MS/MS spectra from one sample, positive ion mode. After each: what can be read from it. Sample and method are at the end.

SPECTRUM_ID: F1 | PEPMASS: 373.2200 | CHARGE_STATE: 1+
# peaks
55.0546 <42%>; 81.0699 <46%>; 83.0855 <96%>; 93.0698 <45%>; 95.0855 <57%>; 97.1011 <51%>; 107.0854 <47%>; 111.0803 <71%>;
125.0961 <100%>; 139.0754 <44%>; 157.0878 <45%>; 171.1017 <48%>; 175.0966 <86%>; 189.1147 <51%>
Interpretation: Ion C19H33O7+, likely [M+H]+ of C19H32O7; structure open. Retention 227 s.
Peaks:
m/z 55.0546 C4H7+
m/z 81.0699 C6H9+
m/z 83.0855 C6H11+
m/z 93.0698 C7H9+
m/z 95.0855 C7H11+
m/z 97.1011 C7H13+
m/z 107.0854 C8H11+
m/z 111.0803 C7H11O+
m/z 139.0754 C8H11O2+
m/z 171.1017 C9H15O3+
m/z 175.0966 C8H15O4+

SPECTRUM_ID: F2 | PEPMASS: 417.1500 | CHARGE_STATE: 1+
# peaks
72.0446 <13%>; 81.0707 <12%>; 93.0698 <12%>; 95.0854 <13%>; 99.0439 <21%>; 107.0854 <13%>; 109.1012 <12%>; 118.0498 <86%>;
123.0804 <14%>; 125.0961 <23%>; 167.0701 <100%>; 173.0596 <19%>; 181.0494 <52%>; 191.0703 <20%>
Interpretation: Tentative composition C22H25O8+. A better scan would help confirm this. Retention 226 s.
Peaks:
m/z 81.0707 C6H9+
m/z 93.0698 C7H9+
m/z 95.0854 C7H11+
m/z 99.0439 C5H7O2+
m/z 107.0854 C8H11+
m/z 109.1012 C8H13+
m/z 167.0701 C9H11O3+
m/z 173.0596 C11H9O2+
m/z 181.0494 C9H9O4+
m/z 191.0703 C11H11O3+
Ranked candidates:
COc1cc(C2OCC3C(c4cc(OC)c5c(c4)OCO5)OCC23)cc(OC)c1O as [M+H]+ (5%)
COc1cc(C2OCC3C(c4cc(OC)c(O)c(OC)c4)OCC23)cc(C=O)c1O as [M+H]+ (3%)
Ciwujiatone, COc1cc(C(=O)C2COC(c3cc(OC)c(O)c(OC)c3)C2CO)cc(OC)c1O as [M+H-H2O]+ (3%)
1-Acetoxypinoresinol, COc1cc(C2OCC3(OC(C)=O)C(c4ccc(O)c(OC)c4)OCC23)ccc1O as [M+H]+ (3%)
something else (86%)

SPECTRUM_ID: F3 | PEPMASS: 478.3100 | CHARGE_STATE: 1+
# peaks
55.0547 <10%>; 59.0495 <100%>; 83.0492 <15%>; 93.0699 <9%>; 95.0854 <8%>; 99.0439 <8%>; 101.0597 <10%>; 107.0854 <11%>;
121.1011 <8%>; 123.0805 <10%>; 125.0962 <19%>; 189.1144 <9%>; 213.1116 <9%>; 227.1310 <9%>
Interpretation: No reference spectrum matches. No formula scored well. Low-mass fragments fit 107.0854 C8H11+, 95.0854 C7H11+, 93.0699 C7H9+, 59.0495 C3H7O+, 55.0547 C4H7+. Retention 229 s.

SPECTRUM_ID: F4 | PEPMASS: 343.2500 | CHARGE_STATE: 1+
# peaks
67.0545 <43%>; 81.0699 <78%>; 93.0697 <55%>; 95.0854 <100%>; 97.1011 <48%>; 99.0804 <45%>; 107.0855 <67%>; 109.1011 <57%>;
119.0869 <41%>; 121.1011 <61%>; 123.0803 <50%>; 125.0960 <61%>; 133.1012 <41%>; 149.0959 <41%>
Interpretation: Ion C19H35O5+, likely [M+H]+ of C19H34O5; structure open. Retention 236 s.
Peaks:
m/z 67.0545 C5H7+
m/z 81.0699 C6H9+
m/z 93.0697 C7H9+
m/z 95.0854 C7H11+
m/z 97.1011 C7H13+
m/z 99.0804 C6H11O+
m/z 107.0855 C8H11+
m/z 109.1011 C8H13+
m/z 133.1012 C10H13+

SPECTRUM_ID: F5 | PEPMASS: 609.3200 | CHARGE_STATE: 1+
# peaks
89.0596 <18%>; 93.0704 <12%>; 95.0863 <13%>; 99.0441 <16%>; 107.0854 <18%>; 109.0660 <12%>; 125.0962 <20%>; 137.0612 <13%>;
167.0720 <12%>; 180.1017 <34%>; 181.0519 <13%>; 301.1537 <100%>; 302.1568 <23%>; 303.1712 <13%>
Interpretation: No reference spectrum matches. No formula scored well. Low-mass fragments fit 109.0660 C7H9O+, 107.0854 C8H11+, 95.0863 C7H11+, 93.0704 C7H9+, 89.0596 C4H9O2+. Possible markers: 89.0596 (polyethylene glycol unit). Retention 234 s.

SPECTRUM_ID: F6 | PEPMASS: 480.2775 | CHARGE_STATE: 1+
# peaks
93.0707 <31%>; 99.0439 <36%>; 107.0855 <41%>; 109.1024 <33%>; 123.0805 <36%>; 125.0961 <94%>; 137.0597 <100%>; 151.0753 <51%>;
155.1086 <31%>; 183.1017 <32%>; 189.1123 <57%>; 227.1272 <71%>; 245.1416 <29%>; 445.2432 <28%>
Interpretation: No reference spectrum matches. Tentative formulas, best first: C26H42NO5S+ 0.58; C22H42NO10+ 0.15. Under C26H42NO5S+: fragment formulas: 445.2432 C26H37O4S+, 227.1272 C12H19O4+, 189.1123 C9H17O4+, 183.1017 C10H15O3+, 151.0753 C9H11O2+, 137.0597 C8H9O2+, 109.1024 C8H13+, 107.0855 C8H11+, 99.0439 C5H7O2+, 93.0707 C7H9+. Losses from the precursor: H2O + NH3 to 445.2432. Retention 226 s.

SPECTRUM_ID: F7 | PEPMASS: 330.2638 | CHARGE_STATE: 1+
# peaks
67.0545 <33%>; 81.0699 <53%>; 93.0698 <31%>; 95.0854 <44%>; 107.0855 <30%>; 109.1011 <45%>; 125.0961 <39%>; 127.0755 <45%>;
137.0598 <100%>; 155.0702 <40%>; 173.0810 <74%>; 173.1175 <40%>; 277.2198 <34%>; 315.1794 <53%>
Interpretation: Ion C18H36NO4+, likely [M+NH4]+ of C18H32O4; structure open. Retention 225 s.
Peaks:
m/z 67.0545 C5H7+
m/z 81.0699 C6H9+
m/z 93.0698 C7H9+
m/z 95.0854 C7H11+
m/z 107.0855 C8H11+
m/z 109.1011 C8H13+
m/z 127.0755 C7H11O2+
m/z 137.0598 C8H9O2+
m/z 155.0702 C8H11O3+
m/z 173.0810 C8H13O4+
m/z 173.1175 C9H17O3+

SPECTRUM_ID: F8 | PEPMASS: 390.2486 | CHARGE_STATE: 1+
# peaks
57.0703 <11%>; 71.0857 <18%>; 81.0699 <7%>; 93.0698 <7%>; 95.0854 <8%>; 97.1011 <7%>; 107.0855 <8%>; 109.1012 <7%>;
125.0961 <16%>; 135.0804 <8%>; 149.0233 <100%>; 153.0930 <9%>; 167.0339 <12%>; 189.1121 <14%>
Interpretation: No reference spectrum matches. No formula scored well. Low-mass fragments fit 109.1012 C8H13+, 107.0855 C8H11+, 97.1011 C7H13+, 95.0854 C7H11+, 93.0698 C7H9+, 81.0699 C6H9+, 71.0857 C5H11+, 57.0703 C4H9+. Retention 235 s.

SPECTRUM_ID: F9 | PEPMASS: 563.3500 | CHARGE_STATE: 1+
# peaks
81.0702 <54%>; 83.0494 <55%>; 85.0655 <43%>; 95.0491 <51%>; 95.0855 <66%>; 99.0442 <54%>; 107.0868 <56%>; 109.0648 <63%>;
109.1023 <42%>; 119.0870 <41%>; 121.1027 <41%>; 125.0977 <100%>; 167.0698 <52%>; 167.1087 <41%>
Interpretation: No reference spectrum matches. No formula scored well. Low-mass fragments fit 109.1023 C8H13+, 107.0868 C8H11+, 95.0855 C7H11+, 85.0655 C5H9O+, 81.0702 C6H9+. Retention 235 s.

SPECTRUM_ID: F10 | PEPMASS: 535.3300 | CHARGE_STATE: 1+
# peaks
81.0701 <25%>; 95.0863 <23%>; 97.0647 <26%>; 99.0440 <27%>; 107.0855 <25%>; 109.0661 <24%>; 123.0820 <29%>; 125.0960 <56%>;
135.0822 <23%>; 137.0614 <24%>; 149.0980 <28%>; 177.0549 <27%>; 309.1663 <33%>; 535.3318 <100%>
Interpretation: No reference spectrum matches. No formula scored well. Low-mass fragments fit 107.0855 C8H11+, 95.0863 C7H11+, 81.0701 C6H9+. Retention 238 s.

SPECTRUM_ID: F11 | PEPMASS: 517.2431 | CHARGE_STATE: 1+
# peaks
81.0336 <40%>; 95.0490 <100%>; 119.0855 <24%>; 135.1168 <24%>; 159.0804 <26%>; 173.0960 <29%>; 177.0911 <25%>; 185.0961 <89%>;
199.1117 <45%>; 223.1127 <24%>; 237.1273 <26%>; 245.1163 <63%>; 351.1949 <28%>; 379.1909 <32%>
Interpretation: Ion C28H37O9+, likely [M+H]+ of C28H36O9; structure open. Retention 234 s.
Peaks:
m/z 81.0336 C5H5O+
m/z 95.0490 C6H7O+
m/z 119.0855 C9H11+
m/z 135.1168 C10H15+
m/z 159.0804 C11H11O+
m/z 173.0960 C12H13O+
m/z 177.0911 C11H13O2+
m/z 185.0961 C13H13O+
m/z 199.1117 C14H15O+
m/z 223.1127 C16H15O+
m/z 237.1273 C17H17O+
m/z 245.1163 C15H17O3+
m/z 351.1949 C23H27O3+
m/z 379.1909 C24H27O4+

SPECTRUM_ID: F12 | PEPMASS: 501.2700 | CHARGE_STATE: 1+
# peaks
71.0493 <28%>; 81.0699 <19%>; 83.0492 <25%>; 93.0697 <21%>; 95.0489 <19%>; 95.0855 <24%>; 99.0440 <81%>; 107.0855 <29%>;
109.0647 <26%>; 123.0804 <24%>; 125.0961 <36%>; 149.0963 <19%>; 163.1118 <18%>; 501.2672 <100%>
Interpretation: Tentative composition C25H41O10+. The call may need more than this one scan. Retention 230 s.
Peaks:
m/z 71.0493 C4H7O+
m/z 81.0699 C6H9+
m/z 83.0492 C5H7O+
m/z 93.0697 C7H9+
m/z 95.0489 C6H7O+
m/z 95.0855 C7H11+
m/z 99.0440 C5H7O2+
m/z 107.0855 C8H11+
m/z 109.0647 C7H9O+
m/z 163.1118 C11H15O+
m/z 501.2672 C25H41O10+ precursor

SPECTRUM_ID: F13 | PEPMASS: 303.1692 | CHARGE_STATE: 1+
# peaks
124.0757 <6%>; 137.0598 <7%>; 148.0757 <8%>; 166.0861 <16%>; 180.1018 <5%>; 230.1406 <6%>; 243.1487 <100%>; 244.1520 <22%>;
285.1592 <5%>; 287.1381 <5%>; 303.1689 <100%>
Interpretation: Tentatively CCC1=C(C)C(=O)NC1=Cc1[nH]c(C)c(CCC(=O)O)c1C or a related isomer (C17H22N2O3, [M+H]+). Class: Tetrapyrroles and derivatives. Retention 230 s.
Peaks:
m/z 124.0757 C7H10NO+
m/z 137.0598 C8H9O2+
m/z 148.0757 C9H10NO+
m/z 166.0861 C9H12NO2+
m/z 180.1018 C10H14NO2+
m/z 243.1487 C15H19N2O+ (C2H4O2 lost)
m/z 285.1592 C17H21N2O2+ (H2O lost)
m/z 287.1381 C16H19N2O3+ (CH4 lost)
m/z 303.1689 C17H23N2O3+ precursor
Ranked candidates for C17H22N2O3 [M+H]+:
CCC1=C(C)C(=O)NC1=Cc1[nH]c(C)c(CCC(=O)O)c1C (29%)
CCC1=C(CC)C(=Cc2[nH]cc(CCC(=O)O)c2C)NC1=O (5%)
CCC1=C(C)C(=O)NC1=Cc1cc(C)c(CCCC(=O)O)[nH]1 (4%)
something else (62%)

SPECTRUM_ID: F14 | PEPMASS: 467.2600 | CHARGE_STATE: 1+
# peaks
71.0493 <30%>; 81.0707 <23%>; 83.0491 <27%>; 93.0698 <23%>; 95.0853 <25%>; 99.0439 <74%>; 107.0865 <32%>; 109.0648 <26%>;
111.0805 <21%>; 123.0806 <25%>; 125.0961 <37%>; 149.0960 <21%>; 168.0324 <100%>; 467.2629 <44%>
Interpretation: Tentative composition C25H39O8+. This ion alone may not settle the call. Retention 229 s.
Peaks:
m/z 71.0493 C4H7O+
m/z 81.0707 C6H9+
m/z 83.0491 C5H7O+
m/z 93.0698 C7H9+
m/z 95.0853 C7H11+
m/z 99.0439 C5H7O2+
m/z 107.0865 C8H11+
m/z 109.0648 C7H9O+
m/z 111.0805 C7H11O+
m/z 467.2629 C25H39O8+ precursor

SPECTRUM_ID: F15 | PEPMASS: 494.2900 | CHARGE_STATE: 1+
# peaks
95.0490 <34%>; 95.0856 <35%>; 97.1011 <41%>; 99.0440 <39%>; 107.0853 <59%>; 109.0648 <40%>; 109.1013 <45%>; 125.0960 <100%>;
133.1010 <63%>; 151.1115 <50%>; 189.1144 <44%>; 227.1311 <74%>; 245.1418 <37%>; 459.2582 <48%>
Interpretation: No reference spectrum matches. Tentative formulas, best first: C30H40NO5+ 0.45; C27H44NO5S+ 0.21. Low-mass fragments fit 133.1010 C10H13+, 109.1013 C8H13+, 107.0853 C8H11+, 97.1011 C7H13+, 95.0856 C7H11+. Retention 228 s.

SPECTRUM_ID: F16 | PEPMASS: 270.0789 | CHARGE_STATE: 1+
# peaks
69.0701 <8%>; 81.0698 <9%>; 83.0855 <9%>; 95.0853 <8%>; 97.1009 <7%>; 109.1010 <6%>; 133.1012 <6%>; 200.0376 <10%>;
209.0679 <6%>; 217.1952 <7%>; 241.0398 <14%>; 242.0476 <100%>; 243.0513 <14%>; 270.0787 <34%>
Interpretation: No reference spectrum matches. Tentative formulas, best first: C15H13ClN3+ 0.62; C12H16NO4S+ 0.30. The first would be C15H12ClN3 as [M+H]+. Under C15H13ClN3+: fragments: 242.0476 C13H9ClN3+, 81.0698 C6H9+, 69.0701 C5H9+. Losses from the precursor: C2H4 to 242.0476. Retention 237 s.

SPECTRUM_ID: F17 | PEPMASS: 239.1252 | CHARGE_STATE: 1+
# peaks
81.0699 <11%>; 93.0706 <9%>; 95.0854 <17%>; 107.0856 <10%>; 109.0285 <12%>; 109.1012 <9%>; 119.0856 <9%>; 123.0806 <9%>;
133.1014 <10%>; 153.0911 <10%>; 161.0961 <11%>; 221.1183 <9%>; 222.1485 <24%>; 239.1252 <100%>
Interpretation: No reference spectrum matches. No formula scored well. Low-mass fragments fit 109.1012 C8H13+, 95.0854 C7H11+, 81.0699 C6H9+. Retention 231 s.

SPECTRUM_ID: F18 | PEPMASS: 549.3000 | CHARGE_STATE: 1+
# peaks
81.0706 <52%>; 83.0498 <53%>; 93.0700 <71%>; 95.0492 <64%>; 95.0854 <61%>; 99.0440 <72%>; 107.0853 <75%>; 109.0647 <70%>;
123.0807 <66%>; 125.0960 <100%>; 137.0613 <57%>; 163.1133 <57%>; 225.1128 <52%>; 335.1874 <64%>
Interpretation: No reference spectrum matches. No formula scored well. Low-mass fragments fit 107.0853 C8H11+, 95.0854 C7H11+, 93.0700 C7H9+, 81.0706 C6H9+. Retention 233 s.

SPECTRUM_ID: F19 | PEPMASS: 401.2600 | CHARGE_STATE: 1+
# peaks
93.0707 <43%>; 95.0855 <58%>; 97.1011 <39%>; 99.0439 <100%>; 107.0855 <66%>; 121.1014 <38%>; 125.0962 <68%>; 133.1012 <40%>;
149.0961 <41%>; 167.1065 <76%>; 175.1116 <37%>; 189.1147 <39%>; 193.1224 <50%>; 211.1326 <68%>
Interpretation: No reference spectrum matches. No formula scored well. Low-mass fragments fit 133.1012 C10H13+, 107.0855 C8H11+, 97.1011 C7H13+, 95.0855 C7H11+, 93.0707 C7H9+. Retention 233 s.

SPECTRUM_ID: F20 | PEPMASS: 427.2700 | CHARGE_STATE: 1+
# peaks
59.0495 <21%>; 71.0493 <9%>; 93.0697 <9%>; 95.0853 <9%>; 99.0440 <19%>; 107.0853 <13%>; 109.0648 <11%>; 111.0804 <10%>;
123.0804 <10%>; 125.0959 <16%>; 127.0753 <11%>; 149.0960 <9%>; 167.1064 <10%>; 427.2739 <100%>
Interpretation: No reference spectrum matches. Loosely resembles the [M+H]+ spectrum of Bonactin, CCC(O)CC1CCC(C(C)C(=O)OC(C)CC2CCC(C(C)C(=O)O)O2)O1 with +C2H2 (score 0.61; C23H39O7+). Tentative formulas, best first: C23H39O7+ 0.27. Low-mass fragments fit 107.0853 C8H11+, 95.0853 C7H11+, 93.0697 C7H9+, 59.0495 C3H7O+. Retention 228 s.

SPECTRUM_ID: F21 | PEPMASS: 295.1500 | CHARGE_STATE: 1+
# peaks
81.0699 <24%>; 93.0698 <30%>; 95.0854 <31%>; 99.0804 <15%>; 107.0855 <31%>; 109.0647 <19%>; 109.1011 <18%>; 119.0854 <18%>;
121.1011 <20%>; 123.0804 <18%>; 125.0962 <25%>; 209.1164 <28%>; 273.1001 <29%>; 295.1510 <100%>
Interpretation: Tentative composition C14H24NaO5+. A better scan would help confirm this. Retention 234 s.
Peaks:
m/z 81.0699 C6H9+
m/z 93.0698 C7H9+
m/z 95.0854 C7H11+
m/z 99.0804 C6H11O+
m/z 107.0855 C8H11+
m/z 109.0647 C7H9O+
m/z 109.1011 C8H13+
m/z 119.0854 C9H11+
m/z 295.1510 C14H24NaO5+ precursor

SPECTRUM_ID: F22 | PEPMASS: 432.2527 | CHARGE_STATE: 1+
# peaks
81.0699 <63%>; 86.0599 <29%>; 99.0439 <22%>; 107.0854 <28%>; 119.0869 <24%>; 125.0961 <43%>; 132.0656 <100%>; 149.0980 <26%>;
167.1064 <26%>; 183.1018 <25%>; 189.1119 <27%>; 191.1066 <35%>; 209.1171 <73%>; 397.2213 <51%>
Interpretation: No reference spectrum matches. No formula scored well. Low-mass fragments fit 132.0656 C5H10NO3+, 107.0854 C8H11+, 86.0599 C4H8NO+, 81.0699 C6H9+. Retention 226 s.

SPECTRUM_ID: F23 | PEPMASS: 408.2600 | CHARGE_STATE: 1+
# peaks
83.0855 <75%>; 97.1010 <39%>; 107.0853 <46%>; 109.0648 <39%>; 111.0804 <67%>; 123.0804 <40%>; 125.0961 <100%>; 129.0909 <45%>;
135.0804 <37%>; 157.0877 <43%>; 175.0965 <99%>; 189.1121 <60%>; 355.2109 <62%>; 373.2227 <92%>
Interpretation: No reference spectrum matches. Tentative formulas, best first: C19H38NO8+ 0.34. Losses from the precursor: H2O + NH3 to 373.2227. Low-mass fragments fit 107.0853 C8H11+, 97.1010 C7H13+, 83.0855 C6H11+. Retention 227 s.

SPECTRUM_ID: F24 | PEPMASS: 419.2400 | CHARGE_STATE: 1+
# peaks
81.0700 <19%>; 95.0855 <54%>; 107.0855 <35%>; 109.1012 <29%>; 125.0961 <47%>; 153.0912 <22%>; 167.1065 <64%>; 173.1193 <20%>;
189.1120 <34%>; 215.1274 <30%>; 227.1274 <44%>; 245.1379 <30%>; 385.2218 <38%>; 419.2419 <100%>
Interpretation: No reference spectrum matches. Tentative formulas, best first: C24H35O6+ 0.15; C19H35N2O8+ 0.12. Low-mass fragments fit 109.1012 C8H13+, 107.0855 C8H11+, 95.0855 C7H11+, 81.0700 C6H9+. Retention 233 s.

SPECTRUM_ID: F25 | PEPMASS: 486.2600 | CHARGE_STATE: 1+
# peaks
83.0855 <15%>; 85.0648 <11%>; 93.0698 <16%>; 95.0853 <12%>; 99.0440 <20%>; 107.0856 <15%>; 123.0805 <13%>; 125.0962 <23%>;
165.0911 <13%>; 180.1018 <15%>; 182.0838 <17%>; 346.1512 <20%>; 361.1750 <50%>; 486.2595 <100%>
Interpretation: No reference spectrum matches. No formula scored well. Low-mass fragments fit 107.0856 C8H11+, 95.0853 C7H11+, 93.0698 C7H9+, 83.0855 C6H11+. Retention 227 s.

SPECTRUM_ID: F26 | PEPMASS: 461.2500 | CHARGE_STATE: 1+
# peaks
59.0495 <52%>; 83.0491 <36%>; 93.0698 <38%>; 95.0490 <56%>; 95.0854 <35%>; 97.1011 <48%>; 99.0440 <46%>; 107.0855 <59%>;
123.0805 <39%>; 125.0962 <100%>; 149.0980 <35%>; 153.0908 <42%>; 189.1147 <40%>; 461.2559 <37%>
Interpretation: Ion C26H37O7+, likely [M+H]+ of C26H36O7; structure open. A better scan would help confirm this. Retention 229 s.
Peaks:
m/z 59.0495 C3H7O+
m/z 83.0491 C5H7O+
m/z 93.0698 C7H9+
m/z 95.0490 C6H7O+
m/z 95.0854 C7H11+
m/z 97.1011 C7H13+
m/z 99.0440 C5H7O2+
m/z 107.0855 C8H11+
m/z 153.0908 C9H13O2+
m/z 461.2559 C26H37O7+ precursor

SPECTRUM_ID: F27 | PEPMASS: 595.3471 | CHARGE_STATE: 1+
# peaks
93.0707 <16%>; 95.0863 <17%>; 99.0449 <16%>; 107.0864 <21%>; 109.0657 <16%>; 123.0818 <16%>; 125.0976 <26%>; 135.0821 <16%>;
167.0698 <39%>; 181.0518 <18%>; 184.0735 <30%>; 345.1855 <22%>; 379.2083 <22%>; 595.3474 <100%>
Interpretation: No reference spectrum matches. No formula scored well. Low-mass fragments fit 109.0657 C7H9O+, 107.0864 C8H11+, 99.0449 C5H7O2+, 95.0863 C7H11+, 93.0707 C7H9+. Retention 230 s.

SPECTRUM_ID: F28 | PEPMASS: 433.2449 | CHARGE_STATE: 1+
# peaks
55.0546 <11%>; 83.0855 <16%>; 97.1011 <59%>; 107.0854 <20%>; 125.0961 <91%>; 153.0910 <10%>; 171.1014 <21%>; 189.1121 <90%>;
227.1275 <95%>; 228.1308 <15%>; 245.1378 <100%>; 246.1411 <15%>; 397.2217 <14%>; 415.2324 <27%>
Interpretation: Probably not a sample metabolite as such: magnesium adduct ion, MgC18H39N3O5S+. Retention 232 s.

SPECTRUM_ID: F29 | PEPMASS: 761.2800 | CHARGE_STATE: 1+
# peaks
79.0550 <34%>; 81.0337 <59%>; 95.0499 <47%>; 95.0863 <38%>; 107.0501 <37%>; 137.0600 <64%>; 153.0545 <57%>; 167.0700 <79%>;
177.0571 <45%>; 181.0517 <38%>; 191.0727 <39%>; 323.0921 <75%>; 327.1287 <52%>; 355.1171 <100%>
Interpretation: Ion C41H45O14+, likely [M+H]+ of C41H44O14; structure open. A better scan would help confirm this. Retention 229 s.
Peaks:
m/z 79.0550 C6H7+
m/z 81.0337 C5H5O+
m/z 95.0499 C6H7O+
m/z 95.0863 C7H11+
m/z 107.0501 C7H7O+
m/z 137.0600 C8H9O2+
m/z 153.0545 C8H9O3+
m/z 167.0700 C9H11O3+
m/z 323.0921 C19H15O5+
m/z 327.1287 C12H23O10+
m/z 355.1171 C20H19O6+

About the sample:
Organism or sample type: Homo sapiens
Mass spectrometer: Q Exactive
Preparation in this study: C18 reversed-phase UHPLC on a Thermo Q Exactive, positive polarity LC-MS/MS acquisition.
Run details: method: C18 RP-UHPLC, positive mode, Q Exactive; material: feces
Data set: ONR HumanStudy
Repository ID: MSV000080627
